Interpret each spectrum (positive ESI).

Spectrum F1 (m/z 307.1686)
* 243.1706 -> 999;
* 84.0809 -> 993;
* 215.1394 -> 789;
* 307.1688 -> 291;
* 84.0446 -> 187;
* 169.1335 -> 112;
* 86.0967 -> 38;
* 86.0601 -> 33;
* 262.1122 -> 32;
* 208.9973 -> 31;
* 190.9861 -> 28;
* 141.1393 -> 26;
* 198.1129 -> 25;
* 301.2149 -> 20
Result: Formula candidates: C13H27N2O4S+ 0.72. Top candidate: [M+H]+ of C13H26N2O4S. Low-mass fragments fit 169.1335 C9H17N2O+, 84.0809 C5H10N+, 84.0446 C4H6NO+. Retention 71 s.

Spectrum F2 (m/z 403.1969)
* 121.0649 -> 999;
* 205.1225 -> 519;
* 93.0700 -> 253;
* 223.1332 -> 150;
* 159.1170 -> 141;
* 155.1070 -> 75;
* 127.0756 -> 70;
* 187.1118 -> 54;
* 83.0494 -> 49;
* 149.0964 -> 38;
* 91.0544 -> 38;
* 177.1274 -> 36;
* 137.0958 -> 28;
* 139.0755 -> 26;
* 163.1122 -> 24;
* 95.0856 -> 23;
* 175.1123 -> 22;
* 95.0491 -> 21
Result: Ion C19H31O9+, likely [M+H]+ of C19H30O9; structure open. Retention 87 s.

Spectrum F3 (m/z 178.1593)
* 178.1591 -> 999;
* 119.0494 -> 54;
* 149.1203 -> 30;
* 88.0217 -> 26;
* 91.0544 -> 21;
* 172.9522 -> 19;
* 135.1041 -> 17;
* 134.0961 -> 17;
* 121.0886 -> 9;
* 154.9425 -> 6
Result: Best ion formula, uncertain: C12H20N+. Retention 94 s.

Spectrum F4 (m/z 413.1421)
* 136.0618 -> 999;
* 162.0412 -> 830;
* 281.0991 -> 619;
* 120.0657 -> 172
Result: Likely N6-Threonylcarbamoyladenosine, CC(O)C(NC(=O)Nc1ncnc2c1ncn2C1OC(CO)C(O)C1O)C(=O)O (C15H20N6O8, [M+H]+). Retention 101 s.
Structure candidates for C15H20N6O8 [M+H]+, most likely first: N6-Threonylcarbamoyladenosine, CC(O)C(NC(=O)Nc1ncnc2c1ncn2C1OC(CO)C(O)C1O)C(=O)O 0.76 | something else 0.24

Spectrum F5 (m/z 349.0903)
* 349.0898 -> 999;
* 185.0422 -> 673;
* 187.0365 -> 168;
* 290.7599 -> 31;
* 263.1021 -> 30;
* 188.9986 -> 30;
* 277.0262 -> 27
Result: Ion C15H18NaO8+, likely [M+Na]+ of C15H18O8; structure open. Retention 103 s.
Structure candidates for C15H18O8 [M+Na]+, most likely first: Coumaroyl Hexoside, O=C(C=Cc1ccc(O)cc1)OC1OC(CO)C(O)C(O)C1O 0.22 | O=C(O)C=Cc1ccc(OC2OC(CO)C(O)C(O)C2O)cc1 0.13 | O=C(O)C=Cc1ccccc1OC1OC(CO)C(O)C(O)C1O 0.06 | O=C(C=C(O)c1ccccc1)OC1OC(CO)C(O)C(O)C1O 0.05 | O=C(C=Cc1ccccc1O)OC1OC(CO)C(O)C(O)C1O 0.04 | something else 0.50

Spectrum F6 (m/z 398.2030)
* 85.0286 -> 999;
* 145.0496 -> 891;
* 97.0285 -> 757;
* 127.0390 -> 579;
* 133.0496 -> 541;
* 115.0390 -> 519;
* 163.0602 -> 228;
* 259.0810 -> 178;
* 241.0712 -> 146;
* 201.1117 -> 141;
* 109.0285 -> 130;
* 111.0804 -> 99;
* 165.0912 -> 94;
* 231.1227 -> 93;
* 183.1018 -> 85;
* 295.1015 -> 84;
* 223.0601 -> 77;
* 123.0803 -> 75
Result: [M+NH4]+ of C16H28O10; a weak lead is C=C(C)CCOC1OC(COC2OCC(O)C(O)C2O)C(O)C(O)C1O or something close to it. Retention 106 s.
Structure candidates for C16H28O10 [M+NH4]+, most likely first: C=C(C)CCOC1OC(COC2OCC(O)C(O)C2O)C(O)C(O)C1O 0.08 | C=C(C)CCOC1OC(COC2OC(CO)C(O)C2O)C(O)C(O)C1O 0.05 | CCC=CCOC1OC(COC2OCC(O)C(O)C2O)C(O)C(O)C1O 0.05 | something else 0.82

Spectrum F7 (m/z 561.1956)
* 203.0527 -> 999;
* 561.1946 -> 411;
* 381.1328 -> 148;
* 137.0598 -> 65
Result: [M+Na]+ of C26H34O12; probably Tanegoside (Not validated), COc1cc(C2OCC(C(OC3OC(CO)C(O)C(O)C3O)c3ccc(O)c(OC)c3)C2CO)ccc1O or a near isomer. Class: Lignan glycosides. Retention 114 s.
Structure candidates for C26H34O12 [M+Na]+, most likely first: Tanegoside (Not validated), COc1cc(C2OCC(C(OC3OC(CO)C(O)C(O)C3O)c3ccc(O)c(OC)c3)C2CO)ccc1O 0.18 | something else 0.82

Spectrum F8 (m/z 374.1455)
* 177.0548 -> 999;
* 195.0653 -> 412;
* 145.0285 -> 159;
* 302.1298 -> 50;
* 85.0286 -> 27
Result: [M+NH4]+ of C16H20O9; a weak lead is COc1cc(C=CC(=O)O)ccc1OC1OC(CO)C(O)C(O)C1O or something close to it. Retention 115 s.
Structure candidates for C16H20O9 [M+NH4]+, most likely first: COc1cc(C=CC(=O)O)ccc1OC1OC(CO)C(O)C(O)C1O 0.60 | Feruloyl Hexoside, COc1cc(C=CC(=O)OC2OC(CO)C(O)C(O)C2O)ccc1O 0.12 | something else 0.28

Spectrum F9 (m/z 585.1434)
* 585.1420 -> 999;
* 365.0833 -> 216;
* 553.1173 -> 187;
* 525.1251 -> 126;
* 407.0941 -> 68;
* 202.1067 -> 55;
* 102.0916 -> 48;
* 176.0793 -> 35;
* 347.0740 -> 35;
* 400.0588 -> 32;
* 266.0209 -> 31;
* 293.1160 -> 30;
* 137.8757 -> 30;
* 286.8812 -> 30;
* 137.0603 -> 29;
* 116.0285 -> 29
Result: Best ion formula, uncertain: C23H30NaO16+. Retention 115 s.

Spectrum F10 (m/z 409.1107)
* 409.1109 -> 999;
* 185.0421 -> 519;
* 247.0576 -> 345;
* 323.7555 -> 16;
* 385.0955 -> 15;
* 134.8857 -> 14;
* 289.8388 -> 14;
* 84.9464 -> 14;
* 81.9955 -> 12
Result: [M+Na]+ of C17H22O10; a weak lead is Sinapoylhexoside, COc1cc(C=CC(=O)OC2OC(CO)C(O)C(O)C2O)cc(OC)c1O or something close to it. Retention 119 s.

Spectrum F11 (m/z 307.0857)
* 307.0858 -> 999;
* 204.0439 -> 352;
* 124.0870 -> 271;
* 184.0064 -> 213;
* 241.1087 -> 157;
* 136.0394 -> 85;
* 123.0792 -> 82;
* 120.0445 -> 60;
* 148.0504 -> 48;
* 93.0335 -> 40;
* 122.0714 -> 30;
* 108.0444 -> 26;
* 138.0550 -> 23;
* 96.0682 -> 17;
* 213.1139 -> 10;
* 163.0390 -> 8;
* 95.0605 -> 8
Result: Likely Cc1cc(C)nc(NS(=O)(=O)c2ccc(NC=O)cc2)n1 (C13H14N4O3S, [M+H]+). Class: Benzene and substituted derivatives. Retention 120 s.
Structure candidates for C13H14N4O3S [M+H]+, most likely first: Cc1cc(C)nc(NS(=O)(=O)c2ccc(NC=O)cc2)n1 0.73 | something else 0.27

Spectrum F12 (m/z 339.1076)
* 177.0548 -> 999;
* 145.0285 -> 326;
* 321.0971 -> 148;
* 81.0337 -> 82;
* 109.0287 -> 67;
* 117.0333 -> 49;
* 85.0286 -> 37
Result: [M+H-H2O]+ of C16H20O9; a weak lead is HY-N2723, COc1cc(C=CC(=O)OCC2OC(O)C(O)C(O)C2O)ccc1O or something close to it. Class: Cinnamic acids and derivatives. Retention 120 s.
Structure candidates for C16H20O9 [M+H-H2O]+, most likely first: HY-N2723, COc1cc(C=CC(=O)OCC2OC(O)C(O)C(O)C2O)ccc1O 0.19 | Feruloyl Hexoside, COc1cc(C=CC(=O)OC2OC(CO)C(O)C(O)C2O)ccc1O 0.14 | something else 0.67

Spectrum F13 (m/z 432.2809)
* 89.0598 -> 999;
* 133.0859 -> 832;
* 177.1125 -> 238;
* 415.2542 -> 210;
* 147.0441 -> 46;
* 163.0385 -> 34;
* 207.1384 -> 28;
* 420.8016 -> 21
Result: Likely Nonaethylene glycol, OCCOCCOCCOCCOCCOCCOCCOCCOCCO (C18H38O10, [M+NH4]+). Class: Organooxygen compounds. Retention 126 s.
Structure candidates for C18H38O10 [M+NH4]+, most likely first: Nonaethylene glycol, OCCOCCOCCOCCOCCOCCOCCOCCOCCO 0.88 | something else 0.12

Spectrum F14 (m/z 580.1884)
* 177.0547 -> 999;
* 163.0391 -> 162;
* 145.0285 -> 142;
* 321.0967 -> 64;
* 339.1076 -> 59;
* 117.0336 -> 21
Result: Best ion formula, uncertain: C23H34NO16+. A better scan would help confirm this. Retention 130 s.

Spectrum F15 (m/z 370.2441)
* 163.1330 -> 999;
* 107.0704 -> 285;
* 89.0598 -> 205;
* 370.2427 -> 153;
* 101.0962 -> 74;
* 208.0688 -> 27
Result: Formula candidates: C16H36NO8+ 0.81. Top candidate: [M+NH4]+ of C16H32O8. Low-mass fragments fit 163.1330 C8H19O3+, 107.0704 C4H11O3+, 89.0598 C4H9O2+. Retention 132 s.

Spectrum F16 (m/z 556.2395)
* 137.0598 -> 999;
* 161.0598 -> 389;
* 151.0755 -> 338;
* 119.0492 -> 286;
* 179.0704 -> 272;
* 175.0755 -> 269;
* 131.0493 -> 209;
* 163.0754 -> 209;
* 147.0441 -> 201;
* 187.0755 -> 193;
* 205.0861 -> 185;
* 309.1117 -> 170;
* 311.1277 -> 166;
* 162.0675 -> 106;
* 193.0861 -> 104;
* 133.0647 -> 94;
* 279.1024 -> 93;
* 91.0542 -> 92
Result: [M+NH4]+ of C26H34O12; a weak lead is COc1cc(C(OC2OC(CO)C(O)C(O)C2O)C(CO)Oc2ccc(C=CCO)cc2OC)ccc1O or something close to it. Retention 132 s.
Structure candidates for C26H34O12 [M+NH4]+, most likely first: Citrusin A, COc1cc(C=CCO)ccc1OC(CO)C(O)c1ccc(OC2OC(CO)C(O)C(O)C2O)c(OC)c1 0.30 | COc1ccc(C(OC2OC(CO)C(O)C(O)C2O)C(CO)Oc2ccc(C=CCO)cc2OC)cc1O 0.13 | COc1cc(C(OC2OC(CO)C(O)C(O)C2O)C(CO)Oc2ccc(C=CCO)cc2OC)ccc1O 0.11 | COc1cc(C(O)C(CO)Oc2ccc(C=CCOC3OC(CO)C(O)C(O)C3O)cc2OC)ccc1O 0.07 | COc1cc(C(O)C(COC2OC(CO)C(O)C(O)C2O)Oc2ccc(C=CCO)cc2OC)ccc1O 0.07 | something else 0.32

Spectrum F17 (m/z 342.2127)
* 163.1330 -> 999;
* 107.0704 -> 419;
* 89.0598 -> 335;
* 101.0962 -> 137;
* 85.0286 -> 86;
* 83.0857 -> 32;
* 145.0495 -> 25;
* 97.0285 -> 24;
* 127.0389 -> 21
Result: [M+NH4]+ of C14H28O8; probably CCCCOCCOCCOC1OC(CO)C(O)C(O)C1O or a near isomer. Class: Organooxygen compounds. Retention 132 s.
Structure candidates for C14H28O8 [M+NH4]+, most likely first: CCCCOCCOCCOC1OC(CO)C(O)C(O)C1O 0.74 | something else 0.26

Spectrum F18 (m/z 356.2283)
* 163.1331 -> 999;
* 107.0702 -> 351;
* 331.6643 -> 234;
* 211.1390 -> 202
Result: Best ion formula, uncertain: C15H34NO8+. A better scan would help confirm this. Retention 133 s.

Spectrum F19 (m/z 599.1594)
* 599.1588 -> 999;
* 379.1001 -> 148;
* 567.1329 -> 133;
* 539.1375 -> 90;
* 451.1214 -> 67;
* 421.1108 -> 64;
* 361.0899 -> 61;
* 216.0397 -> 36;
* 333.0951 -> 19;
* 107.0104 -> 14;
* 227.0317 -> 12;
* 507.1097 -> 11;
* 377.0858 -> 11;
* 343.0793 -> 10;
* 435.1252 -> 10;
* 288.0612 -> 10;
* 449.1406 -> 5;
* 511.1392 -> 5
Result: Ion C24H32NaO16+, likely [M+Na]+ of C24H32O16; structure open. Retention 136 s.

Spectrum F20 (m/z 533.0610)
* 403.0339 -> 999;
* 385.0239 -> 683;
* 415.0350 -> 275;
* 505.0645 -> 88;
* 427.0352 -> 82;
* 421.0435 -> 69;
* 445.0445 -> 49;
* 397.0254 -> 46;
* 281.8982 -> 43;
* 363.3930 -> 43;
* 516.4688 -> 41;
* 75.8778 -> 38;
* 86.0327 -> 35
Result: Formula candidates: C14H22NaO20+ 0.39. Retention 137 s.

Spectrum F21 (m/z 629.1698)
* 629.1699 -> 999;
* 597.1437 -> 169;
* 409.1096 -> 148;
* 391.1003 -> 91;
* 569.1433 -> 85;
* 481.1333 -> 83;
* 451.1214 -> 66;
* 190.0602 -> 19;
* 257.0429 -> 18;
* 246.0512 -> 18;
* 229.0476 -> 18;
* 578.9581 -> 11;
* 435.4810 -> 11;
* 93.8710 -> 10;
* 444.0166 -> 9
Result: Ion C25H34NaO17+, likely [M+Na]+ of C25H34O17; structure open. Retention 138 s.

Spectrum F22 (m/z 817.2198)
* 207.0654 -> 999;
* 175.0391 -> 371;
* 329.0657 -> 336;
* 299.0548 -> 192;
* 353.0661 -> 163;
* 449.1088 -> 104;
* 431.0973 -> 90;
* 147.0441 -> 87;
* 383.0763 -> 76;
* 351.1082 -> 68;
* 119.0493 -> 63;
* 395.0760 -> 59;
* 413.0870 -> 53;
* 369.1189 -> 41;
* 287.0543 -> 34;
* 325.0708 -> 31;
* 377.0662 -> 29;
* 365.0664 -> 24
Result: [M+H]+ of C38H40O20; a weak lead is 7-O-(6-sinapoylglucosyl)isoorientin, COc1cc(C=CC(=O)OCC2OC(Oc3cc4oc(-c5ccc(O)c(O)c5)cc(=O)c4c(O)c3C3OC(CO)C(O)C(O)C3O)C(O)C(O)C2O)cc(OC)c1O or something close to it. Class: Flavonoids. Retention 144 s.
Structure candidates for C38H40O20 [M+H]+, most likely first: 7-O-(6-sinapoylglucosyl)isoorientin, COc1cc(C=CC(=O)OCC2OC(Oc3cc4oc(-c5ccc(O)c(O)c5)cc(=O)c4c(O)c3C3OC(CO)C(O)C(O)C3O)C(O)C(O)C2O)cc(OC)c1O 0.27 | something else 0.73

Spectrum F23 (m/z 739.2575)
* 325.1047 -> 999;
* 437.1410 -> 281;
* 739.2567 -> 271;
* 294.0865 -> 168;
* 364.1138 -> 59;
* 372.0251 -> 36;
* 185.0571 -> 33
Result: Formula candidates: C36H44NaO15+ 0.51. Top candidate: [M+Na]+ of C36H44O15. Retention 145 s.

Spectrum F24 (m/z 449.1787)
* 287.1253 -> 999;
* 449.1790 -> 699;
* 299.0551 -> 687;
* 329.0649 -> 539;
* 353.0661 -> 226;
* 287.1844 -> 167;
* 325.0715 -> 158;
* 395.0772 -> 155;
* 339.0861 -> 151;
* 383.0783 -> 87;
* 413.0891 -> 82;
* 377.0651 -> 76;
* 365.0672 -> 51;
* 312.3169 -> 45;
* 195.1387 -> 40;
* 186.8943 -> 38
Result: Ion C21H30NaO9+, likely [M+Na]+ of C21H30O9; structure open. Some main peaks are unassigned, so the spectrum may be mixed. Retention 150 s.

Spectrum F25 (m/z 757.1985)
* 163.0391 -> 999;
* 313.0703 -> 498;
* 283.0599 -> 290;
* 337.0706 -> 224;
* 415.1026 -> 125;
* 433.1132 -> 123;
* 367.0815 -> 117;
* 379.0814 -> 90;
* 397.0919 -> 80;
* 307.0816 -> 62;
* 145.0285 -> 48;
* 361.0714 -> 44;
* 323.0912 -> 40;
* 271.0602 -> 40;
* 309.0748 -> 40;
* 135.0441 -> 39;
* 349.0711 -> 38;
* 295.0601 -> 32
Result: [M+H]+ of C36H36O18; a weak lead is O=C(C=Cc1ccc(O)c(O)c1)OCC1OC(OC2C(c3c(O)cc4oc(-c5ccc(O)cc5)cc(=O)c4c3O)OC(CO)C(O)C2O)C(O)C(O)C1O or something close to it. Class: Flavonoids. Retention 152 s.
Structure candidates for C36H36O18 [M+H]+, most likely first: O=C(C=Cc1ccc(O)c(O)c1)OCC1OC(OC2C(c3c(O)cc4oc(-c5ccc(O)cc5)cc(=O)c4c3O)OC(CO)C(O)C2O)C(O)C(O)C1O 0.23 | Isovitexin 7-O-(6'''-caffeoyl)-glucopyranoside, O=C(C=Cc1ccc(O)c(O)c1)OCC1OC(Oc2cc3oc(-c4ccc(O)cc4)cc(=O)c3c(O)c2C2OC(CO)C(O)C(O)C2O)C(O)C(O)C1O 0.08 | something else 0.69

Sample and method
Source: Cucumis melo
Instrument: Q Exactive
Treatment: uninoculated control
Material: leaf 1
Data set: bacterized plants
